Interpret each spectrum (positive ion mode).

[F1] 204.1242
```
	[82.0654,7] (C5H8N+)
	[84.0825,7]
	[85.0293,100] (C4H5O2+)
	[96.0440,6] (C5H6NO+)
	[100.0217,18]
	[127.0331,16]
	[128.0405,27]
	[128.0709,12] (C6H10NO2+)
	[129.0420,5]
	[138.0538,5]
	[141.0490,5]
	[144.0644,4]
	[144.1019,13] (C7H14NO2+)
	[204.1243,4] (precursor)
```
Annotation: The ion is C9H18NO4+. This scan alone may not settle the call. RT = 0.7 min

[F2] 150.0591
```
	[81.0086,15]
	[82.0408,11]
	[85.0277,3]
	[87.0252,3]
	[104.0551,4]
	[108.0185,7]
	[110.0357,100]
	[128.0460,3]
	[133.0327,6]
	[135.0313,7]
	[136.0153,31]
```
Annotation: Best ion formula, uncertain: C5H12NO2S+. Much of the strong signal is not assigned to this ion. RT = 0.9 min

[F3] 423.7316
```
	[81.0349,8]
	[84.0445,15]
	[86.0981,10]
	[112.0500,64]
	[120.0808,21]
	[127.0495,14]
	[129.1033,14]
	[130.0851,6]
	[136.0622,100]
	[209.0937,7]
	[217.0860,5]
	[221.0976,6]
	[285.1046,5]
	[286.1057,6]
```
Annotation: Small ions: 129.1033 C6H13N2O+, 120.0808 C8H10N+, 84.0445 C4H6NO+. RT = 3.1 min

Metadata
Species: Kyphosus
Acquired on: maXis
Study design: Untargeted LC-MS/MS of digesta from gut subsections of Kyphosus fish (stomach, midgut, hindgut, pyloric caeca) to describe how gut metabolomes change along the gastrointestinal tract. The design is observational, with five fish sampled at several gut positions, paired with 16S microbiota profiling.
Material: gut digesta
Extract: 50% MeOH/H2O
Gut section: pyloric caeca
Method: polar C18, ESI positive, DDA, maXis HD
Data set: Fishgut Samples from Kona June 2019
Tags: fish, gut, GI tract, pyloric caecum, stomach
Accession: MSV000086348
